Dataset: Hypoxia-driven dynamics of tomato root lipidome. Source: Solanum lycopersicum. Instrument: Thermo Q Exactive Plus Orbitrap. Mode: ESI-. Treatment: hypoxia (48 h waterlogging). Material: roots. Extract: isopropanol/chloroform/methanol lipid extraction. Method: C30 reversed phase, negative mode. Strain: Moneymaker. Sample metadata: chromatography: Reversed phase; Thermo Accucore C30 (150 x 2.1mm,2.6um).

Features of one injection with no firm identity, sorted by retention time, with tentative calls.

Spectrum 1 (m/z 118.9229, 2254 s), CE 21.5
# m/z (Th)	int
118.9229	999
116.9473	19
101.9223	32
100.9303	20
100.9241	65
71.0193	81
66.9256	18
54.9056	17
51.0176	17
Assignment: Likely inorganic or metal-containing ion. The spectrum may be mixed.

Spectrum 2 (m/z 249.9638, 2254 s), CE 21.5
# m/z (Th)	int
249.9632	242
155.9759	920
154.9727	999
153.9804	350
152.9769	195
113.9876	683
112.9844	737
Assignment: Likely inorganic or metal-containing ion.

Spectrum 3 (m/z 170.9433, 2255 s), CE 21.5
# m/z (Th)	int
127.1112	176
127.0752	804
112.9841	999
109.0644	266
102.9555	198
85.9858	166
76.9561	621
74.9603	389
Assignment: Likely inorganic or metal-containing ion. The spectrum may be mixed.

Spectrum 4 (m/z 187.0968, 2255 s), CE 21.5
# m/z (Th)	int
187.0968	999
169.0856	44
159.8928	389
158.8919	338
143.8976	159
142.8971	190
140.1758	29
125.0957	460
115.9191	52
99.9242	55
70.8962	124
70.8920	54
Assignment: Likely inorganic or metal-containing ion. A better scan would help confirm this.

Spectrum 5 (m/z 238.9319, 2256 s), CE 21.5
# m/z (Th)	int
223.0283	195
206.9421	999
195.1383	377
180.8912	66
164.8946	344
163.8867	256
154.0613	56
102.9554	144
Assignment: Likely inorganic or metal-containing ion.

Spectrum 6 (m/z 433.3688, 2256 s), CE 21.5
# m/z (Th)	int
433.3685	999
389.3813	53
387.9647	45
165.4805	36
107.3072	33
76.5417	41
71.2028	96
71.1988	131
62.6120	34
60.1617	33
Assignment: Tentative composition C28H49O3-. A better scan would help confirm this.

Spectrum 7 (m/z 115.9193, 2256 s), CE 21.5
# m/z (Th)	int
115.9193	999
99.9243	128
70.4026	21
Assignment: Likely inorganic or metal-containing ion. A better scan would help confirm this.

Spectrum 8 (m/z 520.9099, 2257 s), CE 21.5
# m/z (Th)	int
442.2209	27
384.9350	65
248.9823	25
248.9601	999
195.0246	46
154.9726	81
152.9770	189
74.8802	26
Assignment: Likely inorganic or metal-containing ion.

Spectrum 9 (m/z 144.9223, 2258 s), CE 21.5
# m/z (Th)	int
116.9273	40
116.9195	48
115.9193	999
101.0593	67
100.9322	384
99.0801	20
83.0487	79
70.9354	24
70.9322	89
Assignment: Likely inorganic or metal-containing ion.

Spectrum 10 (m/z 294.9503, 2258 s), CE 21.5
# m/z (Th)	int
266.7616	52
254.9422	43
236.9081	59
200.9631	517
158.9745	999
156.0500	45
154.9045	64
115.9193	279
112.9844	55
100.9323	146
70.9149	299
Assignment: Likely inorganic or metal-containing ion.

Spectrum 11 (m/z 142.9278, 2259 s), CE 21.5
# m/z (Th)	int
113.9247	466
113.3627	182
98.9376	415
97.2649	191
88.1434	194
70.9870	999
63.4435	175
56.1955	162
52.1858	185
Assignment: Likely inorganic or metal-containing ion. A better scan would help confirm this.

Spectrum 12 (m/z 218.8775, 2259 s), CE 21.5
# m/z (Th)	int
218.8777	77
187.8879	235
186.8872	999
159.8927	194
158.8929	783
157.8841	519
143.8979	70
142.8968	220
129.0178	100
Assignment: Likely inorganic or metal-containing ion.

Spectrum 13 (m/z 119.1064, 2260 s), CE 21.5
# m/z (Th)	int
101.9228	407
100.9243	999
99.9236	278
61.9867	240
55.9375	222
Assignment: Likely inorganic or metal-containing ion. A better scan would help confirm this. The spectrum may be mixed.

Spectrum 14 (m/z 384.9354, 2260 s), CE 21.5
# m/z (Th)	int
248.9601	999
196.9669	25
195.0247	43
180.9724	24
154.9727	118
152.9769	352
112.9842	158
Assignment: Likely inorganic or metal-containing ion.

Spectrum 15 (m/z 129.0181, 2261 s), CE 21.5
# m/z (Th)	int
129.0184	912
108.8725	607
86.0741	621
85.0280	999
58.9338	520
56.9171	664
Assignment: Likely inorganic or metal-containing ion. A better scan would help confirm this. The spectrum may be mixed.

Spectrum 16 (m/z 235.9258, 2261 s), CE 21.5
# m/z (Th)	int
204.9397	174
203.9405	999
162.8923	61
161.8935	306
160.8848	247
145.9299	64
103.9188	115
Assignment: Likely inorganic or metal-containing ion. The spectrum may be mixed.

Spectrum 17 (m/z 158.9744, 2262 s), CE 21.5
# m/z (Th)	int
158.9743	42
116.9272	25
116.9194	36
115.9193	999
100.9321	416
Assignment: Likely inorganic or metal-containing ion.

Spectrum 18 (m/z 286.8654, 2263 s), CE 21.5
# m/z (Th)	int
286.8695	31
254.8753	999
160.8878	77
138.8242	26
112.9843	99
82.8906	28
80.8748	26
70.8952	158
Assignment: Likely inorganic or metal-containing ion. A better scan would help confirm this.

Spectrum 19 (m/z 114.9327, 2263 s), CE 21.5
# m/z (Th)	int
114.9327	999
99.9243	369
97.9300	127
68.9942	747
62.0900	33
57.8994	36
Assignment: Likely inorganic or metal-containing ion. A better scan would help confirm this. The spectrum may be mixed.
